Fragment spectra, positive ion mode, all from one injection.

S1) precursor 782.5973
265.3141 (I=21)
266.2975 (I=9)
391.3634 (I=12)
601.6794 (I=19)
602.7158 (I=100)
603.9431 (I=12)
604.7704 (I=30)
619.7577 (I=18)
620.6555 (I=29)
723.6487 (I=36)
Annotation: Ion formula C45H85NO7P+; adduct and structure open. A better scan would help confirm this. Much of the strong signal is not assigned to this ion. Observed at 62.5 min.

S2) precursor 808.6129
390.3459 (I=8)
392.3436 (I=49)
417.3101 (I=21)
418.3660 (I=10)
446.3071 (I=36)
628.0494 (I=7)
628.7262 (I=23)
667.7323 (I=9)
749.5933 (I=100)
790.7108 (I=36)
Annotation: Tentative composition C47H87NO7P+. Much of the strong signal is not assigned to this ion. Observed at 62.6 min.

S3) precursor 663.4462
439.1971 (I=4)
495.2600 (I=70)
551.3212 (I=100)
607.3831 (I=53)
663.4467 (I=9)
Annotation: Likely Tris(2,4-di-tert-butylphenyl)phosphate, CC(C)(C)c1ccc(OP(=O)(Oc2ccc(C(C)(C)C)cc2C(C)(C)C)Oc2ccc(C(C)(C)C)cc2C(C)(C)C)c(C(C)(C)C)c1 (C42H63O4P, [M+H]+). Class: Organic phosphoric acids and derivatives. Observed at 63.1 min.
Peak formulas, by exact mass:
- m/z 663.4467 C42H64O4P+ precursor
- m/z 607.3831 C38H56O4P+ (C4H8 lost)
- m/z 551.3212 C34H48O4P+
- m/z 495.2600 C30H40O4P+
Ranked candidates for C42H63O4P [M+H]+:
- 0.80 Tris(2,4-di-tert-butylphenyl)phosphate, CC(C)(C)c1ccc(OP(=O)(Oc2ccc(C(C)(C)C)cc2C(C)(C)C)Oc2ccc(C(C)(C)C)cc2C(C)(C)C)c(C(C)(C)C)c1
- 0.04 tris(3,5-ditert-butylphenyl) phosphate, CC(C)(C)c1cc(OP(=O)(Oc2cc(C(C)(C)C)cc(C(C)(C)C)c2)Oc2cc(C(C)(C)C)cc(C(C)(C)C)c2)cc(C(C)(C)C)c1
- 0.16 something else

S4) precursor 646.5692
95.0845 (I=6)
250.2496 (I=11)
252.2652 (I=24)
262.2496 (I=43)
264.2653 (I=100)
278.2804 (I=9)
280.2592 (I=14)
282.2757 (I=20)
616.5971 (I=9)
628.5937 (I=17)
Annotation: Tentative composition C41H76NO4+. Observed at 63.1 min.
Peak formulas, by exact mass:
- m/z 282.2757 C18H36NO+
- m/z 278.2804 C19H36N+
- m/z 264.2653 C18H34N+
- m/z 262.2496 C18H32N+
- m/z 252.2652 C17H34N+
- m/z 250.2496 C17H32N+
- m/z 95.0845 C7H11+
Ranked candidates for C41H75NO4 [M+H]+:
- 0.13 CCCCCCCCCCCCCC=CC(O)C(CO)NC(=O)CCCCCCCCCCCCc1oc(CCCCC)cc1C (in silico)
- 0.87 something else

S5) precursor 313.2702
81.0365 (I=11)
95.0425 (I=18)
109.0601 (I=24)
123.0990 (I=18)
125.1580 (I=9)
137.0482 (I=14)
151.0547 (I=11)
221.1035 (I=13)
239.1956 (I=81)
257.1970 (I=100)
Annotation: Ion formula C19H37O3+; adduct and structure open. A better scan would help confirm this. Much of the strong signal is not assigned to this ion. Observed at 63.2 min.

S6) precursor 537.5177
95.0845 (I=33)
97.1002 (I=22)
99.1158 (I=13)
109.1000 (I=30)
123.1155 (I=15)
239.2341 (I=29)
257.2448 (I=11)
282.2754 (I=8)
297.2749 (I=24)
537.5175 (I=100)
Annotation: Low-mass fragments fit 123.1155 C9H15+, 109.1000 C8H13+, 99.1158 C7H15+, 97.1002 C7H13+, 95.0845 C7H11+. Candidate ion formulas, none certain: C35H69O3+ (score 0.39, explains 90%). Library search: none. Observed at 63.3 min.

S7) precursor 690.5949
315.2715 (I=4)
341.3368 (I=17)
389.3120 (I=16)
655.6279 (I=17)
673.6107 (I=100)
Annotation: Likely inorganic or metal-containing ion. Observed at 63.4 min.

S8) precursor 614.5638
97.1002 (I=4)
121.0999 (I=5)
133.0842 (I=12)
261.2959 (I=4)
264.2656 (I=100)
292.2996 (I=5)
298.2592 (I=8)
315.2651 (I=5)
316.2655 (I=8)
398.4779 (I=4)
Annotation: Low-mass fragments fit 133.0842 C6H13O3+, 121.0999 C9H13+. No confident formula. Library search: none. Observed at 63.4 min.

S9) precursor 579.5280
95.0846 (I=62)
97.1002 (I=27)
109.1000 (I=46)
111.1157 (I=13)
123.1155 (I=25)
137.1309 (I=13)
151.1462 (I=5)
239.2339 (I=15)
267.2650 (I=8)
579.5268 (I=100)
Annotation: Tentative composition C37H71O4+. Observed at 63.4 min.
Peak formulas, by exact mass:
- m/z 579.5268 C37H71O4+ precursor
- m/z 267.2650 C18H35O+
- m/z 239.2339 C16H31O+
- m/z 151.1462 C11H19+
- m/z 137.1309 C10H17+
- m/z 123.1155 C9H15+
- m/z 111.1157 C8H15+
- m/z 109.1000 C8H13+
- m/z 97.1002 C7H13+
- m/z 95.0846 C7H11+

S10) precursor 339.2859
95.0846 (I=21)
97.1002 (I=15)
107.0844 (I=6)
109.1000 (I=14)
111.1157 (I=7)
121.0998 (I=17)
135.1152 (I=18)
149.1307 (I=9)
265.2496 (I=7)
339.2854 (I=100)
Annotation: A weak lead: MG 18:1, C21H40O4, [M+H-H2O]+. Observed at 63.4 min.
Peak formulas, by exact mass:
- m/z 339.2854 C21H39O3+ precursor
- m/z 265.2496 C18H33O+ (C3H6O2 lost)
- m/z 149.1307 C11H17+
- m/z 135.1152 C10H15+
- m/z 121.0998 C9H13+
- m/z 111.1157 C8H15+
- m/z 109.1000 C8H13+
- m/z 107.0844 C8H11+
- m/z 97.1002 C7H13+
- m/z 95.0846 C7H11+

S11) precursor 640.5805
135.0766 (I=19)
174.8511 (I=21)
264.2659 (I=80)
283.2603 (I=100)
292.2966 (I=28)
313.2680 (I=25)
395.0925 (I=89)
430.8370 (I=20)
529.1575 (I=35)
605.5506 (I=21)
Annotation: Tentative composition C39H78NO5+. Observed at 63.5 min.

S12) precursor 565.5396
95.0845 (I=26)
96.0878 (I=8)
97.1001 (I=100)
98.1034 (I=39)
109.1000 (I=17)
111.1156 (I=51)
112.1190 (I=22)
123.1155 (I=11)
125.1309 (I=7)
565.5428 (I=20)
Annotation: Low-mass fragments fit 125.1309 C9H17+, 123.1155 C9H15+, 111.1156 C8H15+, 109.1000 C8H13+, 97.1001 C7H13+, 95.0845 C7H11+. No confident formula. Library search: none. Observed at 63.6 min.

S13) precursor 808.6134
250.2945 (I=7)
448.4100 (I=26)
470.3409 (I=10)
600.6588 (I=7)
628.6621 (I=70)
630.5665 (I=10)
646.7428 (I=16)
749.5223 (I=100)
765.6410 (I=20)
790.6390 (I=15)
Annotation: Ion formula C47H87NO7P+; adduct and structure open. A better scan would help confirm this. Much of the strong signal is not assigned to this ion. Observed at 63.7 min.

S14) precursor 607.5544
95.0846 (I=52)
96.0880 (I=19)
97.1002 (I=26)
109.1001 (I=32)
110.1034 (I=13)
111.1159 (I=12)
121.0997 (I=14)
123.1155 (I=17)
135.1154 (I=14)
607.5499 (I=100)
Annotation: Low-mass fragments fit 135.1154 C10H15+, 123.1155 C9H15+, 121.0997 C9H13+, 111.1159 C8H15+, 109.1001 C8H13+, 97.1002 C7H13+, 95.0846 C7H11+. No confident formula. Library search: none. Observed at 63.8 min.

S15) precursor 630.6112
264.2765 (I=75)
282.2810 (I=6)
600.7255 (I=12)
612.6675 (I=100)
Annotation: Ion formula C42H80NO2+; adduct and structure open. A better scan would help confirm this. Much of the strong signal is not assigned to this ion. Observed at 63.8 min.

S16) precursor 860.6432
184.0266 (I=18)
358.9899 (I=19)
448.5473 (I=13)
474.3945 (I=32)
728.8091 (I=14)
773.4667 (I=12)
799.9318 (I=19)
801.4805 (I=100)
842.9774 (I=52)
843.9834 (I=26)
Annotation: Ion formula C51H91NO7P+; adduct and structure open. A better scan would help confirm this. Observed at 63.8 min.

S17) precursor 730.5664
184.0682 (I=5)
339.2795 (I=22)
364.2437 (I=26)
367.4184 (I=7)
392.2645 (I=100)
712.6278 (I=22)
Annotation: Ion formula C41H81NO7P+; adduct and structure open. Class: Glycerophospholipids. A better scan would help confirm this. Observed at 63.9 min.
Peak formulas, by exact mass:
- m/z 364.2437 C21H34NO4+

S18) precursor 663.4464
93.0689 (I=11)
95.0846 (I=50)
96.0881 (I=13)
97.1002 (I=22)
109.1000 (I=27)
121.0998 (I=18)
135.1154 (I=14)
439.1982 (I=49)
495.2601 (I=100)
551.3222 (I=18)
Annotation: Tentative composition C42H64O4P+. Observed at 64.2 min.
Peak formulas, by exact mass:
- m/z 551.3222 C34H48O4P+
- m/z 495.2601 C30H40O4P+
- m/z 439.1982 C26H32O4P+
- m/z 135.1154 C10H15+
- m/z 121.0998 C9H13+
- m/z 109.1000 C8H13+
- m/z 97.1002 C7H13+
- m/z 95.0846 C7H11+
- m/z 93.0689 C7H9+
Ranked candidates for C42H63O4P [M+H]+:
- 0.15 Tris(2,4-di-tert-butylphenyl)phosphate, CC(C)(C)c1ccc(OP(=O)(Oc2ccc(C(C)(C)C)cc2C(C)(C)C)Oc2ccc(C(C)(C)C)cc2C(C)(C)C)c(C(C)(C)C)c1
- 0.85 something else

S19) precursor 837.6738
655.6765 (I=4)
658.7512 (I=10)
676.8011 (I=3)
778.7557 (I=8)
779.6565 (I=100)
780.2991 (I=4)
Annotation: Ion C47H95N2NaO6P+, likely [M+Na]+ of C47H95N2O6P; structure open. A better scan would help confirm this. Observed at 64.3 min.
Peak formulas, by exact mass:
- m/z 779.6565 C46H93NaO5P+ (CH2N2O lost)
- m/z 655.6765 C43H88N2Na+

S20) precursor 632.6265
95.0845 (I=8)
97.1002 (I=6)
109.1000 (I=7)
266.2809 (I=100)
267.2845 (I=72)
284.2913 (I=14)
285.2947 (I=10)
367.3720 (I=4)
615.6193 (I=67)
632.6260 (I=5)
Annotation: Ion C42H82NO2+, likely [M+H]+ of C42H81NO2; structure open. Much of the strong signal is not assigned to this ion. Observed at 64.3 min.

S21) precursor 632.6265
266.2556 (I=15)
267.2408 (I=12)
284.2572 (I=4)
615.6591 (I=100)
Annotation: Ion formula C42H82NO2+; adduct and structure open. A better scan would help confirm this. Much of the strong signal is not assigned to this ion. Observed at 64.3 min.

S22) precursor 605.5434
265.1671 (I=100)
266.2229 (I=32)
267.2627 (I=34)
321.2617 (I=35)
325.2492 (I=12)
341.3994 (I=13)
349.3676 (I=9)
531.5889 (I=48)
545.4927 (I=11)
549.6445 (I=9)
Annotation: Ion formula C39H73O4+; adduct and structure open. A better scan would help confirm this. Observed at 64.4 min.

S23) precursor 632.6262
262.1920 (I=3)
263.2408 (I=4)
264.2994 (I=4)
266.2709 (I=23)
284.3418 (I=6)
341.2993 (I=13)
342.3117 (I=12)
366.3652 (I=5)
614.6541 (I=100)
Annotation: Ion formula C42H82NO2+; adduct and structure open. A better scan would help confirm this. Much of the strong signal is not assigned to this ion. Observed at 64.5 min.

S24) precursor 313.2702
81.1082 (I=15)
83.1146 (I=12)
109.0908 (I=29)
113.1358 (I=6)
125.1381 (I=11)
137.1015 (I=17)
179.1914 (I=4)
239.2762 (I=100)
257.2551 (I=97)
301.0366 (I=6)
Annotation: Ion formula C19H37O3+; adduct and structure open. A better scan would help confirm this. Much of the strong signal is not assigned to this ion. Observed at 64.5 min.

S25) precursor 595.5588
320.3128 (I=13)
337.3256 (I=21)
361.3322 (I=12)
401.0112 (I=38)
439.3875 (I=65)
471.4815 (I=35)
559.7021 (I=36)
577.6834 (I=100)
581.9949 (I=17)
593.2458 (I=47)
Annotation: Tentative composition C38H75O4+. A better scan would help confirm this. Observed at 64.6 min.

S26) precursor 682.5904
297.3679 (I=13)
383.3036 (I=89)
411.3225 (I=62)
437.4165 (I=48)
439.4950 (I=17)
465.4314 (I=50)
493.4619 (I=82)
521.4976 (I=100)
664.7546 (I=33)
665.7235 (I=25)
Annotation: Tentative composition C41H80NO6+. A better scan would help confirm this. Observed at 64.9 min.

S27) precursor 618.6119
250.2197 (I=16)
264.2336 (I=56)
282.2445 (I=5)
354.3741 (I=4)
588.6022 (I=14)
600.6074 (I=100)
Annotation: Likely inorganic or metal-containing ion. Observed at 65.0 min.

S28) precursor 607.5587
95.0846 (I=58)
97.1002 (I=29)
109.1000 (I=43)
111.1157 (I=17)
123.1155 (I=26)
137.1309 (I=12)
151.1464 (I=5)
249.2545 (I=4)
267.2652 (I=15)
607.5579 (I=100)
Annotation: Ion formula C39H75O4+; adduct and structure open. Class: Glycerolipids. Observed at 65.2 min.
Peak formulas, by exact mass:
- m/z 607.5579 C39H75O4+ precursor
- m/z 267.2652 C18H35O+
- m/z 249.2545 C18H33+
- m/z 151.1464 C11H19+
- m/z 137.1309 C10H17+
- m/z 123.1155 C9H15+
- m/z 111.1157 C8H15+
- m/z 109.1000 C8H13+
- m/z 97.1002 C7H13+
- m/z 95.0846 C7H11+

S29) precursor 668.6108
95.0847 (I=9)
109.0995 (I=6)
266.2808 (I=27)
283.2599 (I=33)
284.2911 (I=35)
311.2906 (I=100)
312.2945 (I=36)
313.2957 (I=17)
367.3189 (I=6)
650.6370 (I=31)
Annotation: Tentative composition C41H82NO5+. Observed at 65.3 min.
Peak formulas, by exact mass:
- m/z 311.2906 C20H39O2+
- m/z 284.2911 C18H38NO+
- m/z 283.2599 C18H35O2+
- m/z 266.2808 C18H36N+
- m/z 109.0995 C8H13+
- m/z 95.0847 C7H11+

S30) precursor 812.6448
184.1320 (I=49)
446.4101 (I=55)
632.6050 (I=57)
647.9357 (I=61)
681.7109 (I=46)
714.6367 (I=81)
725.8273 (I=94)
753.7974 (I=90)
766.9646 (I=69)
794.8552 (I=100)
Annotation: Tentative composition C47H91NO7P+. A better scan would help confirm this. Observed at 65.3 min.

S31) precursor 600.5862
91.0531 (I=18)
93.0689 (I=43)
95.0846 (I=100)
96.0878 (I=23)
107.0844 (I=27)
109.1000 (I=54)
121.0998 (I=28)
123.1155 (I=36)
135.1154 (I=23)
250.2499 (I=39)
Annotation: Candidate ion formulas, none certain: C37H78NO4+ (score 0.78, explains 95%). If right, neutral C37H74O4, [M+NH4]+. Under C37H78NO4+: main product ions: 250.2499 C17H32N+, 135.1154 C10H15+, 123.1155 C9H15+, 121.0998 C9H13+, 109.1000 C8H13+, 107.0844 C8H11+, 95.0846 C7H11+, 93.0689 C7H9+, 91.0531 C7H7+. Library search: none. Observed at 65.4 min.

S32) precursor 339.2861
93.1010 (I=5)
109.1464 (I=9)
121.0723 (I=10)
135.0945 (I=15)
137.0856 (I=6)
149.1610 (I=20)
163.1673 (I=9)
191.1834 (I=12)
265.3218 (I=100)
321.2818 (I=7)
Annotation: Ion formula C21H39O3+; adduct and structure open. A better scan would help confirm this. Much of the strong signal is not assigned to this ion. Observed at 65.4 min.

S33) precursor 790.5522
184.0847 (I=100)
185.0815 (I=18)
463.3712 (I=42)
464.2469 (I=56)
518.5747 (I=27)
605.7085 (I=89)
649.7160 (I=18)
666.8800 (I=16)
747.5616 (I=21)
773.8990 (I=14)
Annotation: Tentative composition C42H81NO10P+. Observed at 65.5 min.

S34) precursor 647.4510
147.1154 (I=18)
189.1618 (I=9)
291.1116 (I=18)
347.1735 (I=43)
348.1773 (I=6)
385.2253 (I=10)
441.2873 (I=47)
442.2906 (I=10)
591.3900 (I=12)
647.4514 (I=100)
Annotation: [M+H]+ of C42H63O3P; a weak lead is Irgafos 168, CC(C)(C)c1ccc(OP(Oc2ccc(C(C)(C)C)cc2C(C)(C)C)Oc2ccc(C(C)(C)C)cc2C(C)(C)C)c(C(C)(C)C)c1 or something close to it. Class: Benzene and substituted derivatives. Observed at 65.5 min.
Peak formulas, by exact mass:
- m/z 647.4514 C42H64O3P+ precursor
- m/z 591.3900 C38H56O3P+ (C4H8 lost)
- m/z 347.1735 C20H28O3P+
- m/z 291.1116 C16H20O3P+
- m/z 189.1618 C14H21+
- m/z 147.1154 C11H15+
Ranked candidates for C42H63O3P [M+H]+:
- 0.30 Irgafos 168, CC(C)(C)c1ccc(OP(Oc2ccc(C(C)(C)C)cc2C(C)(C)C)Oc2ccc(C(C)(C)C)cc2C(C)(C)C)c(C(C)(C)C)c1
- 0.04 tris(3,5-ditert-butylphenyl) phosphite, CC(C)(C)c1cc(OP(Oc2cc(C(C)(C)C)cc(C(C)(C)C)c2)Oc2cc(C(C)(C)C)cc(C(C)(C)C)c2)cc(C(C)(C)C)c1
- 0.66 something else

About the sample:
Species: Homo sapiens
Mass spectrometer: LTQ Orbitrap Velos
Extract: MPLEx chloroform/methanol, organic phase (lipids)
Treatment: pandemic H1N1 influenza virus (Cal04)
Method: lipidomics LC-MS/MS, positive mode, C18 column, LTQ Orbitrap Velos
Strain: Calu-3
Material: cultured lung cells, lipid extract
Time: 12 h
Data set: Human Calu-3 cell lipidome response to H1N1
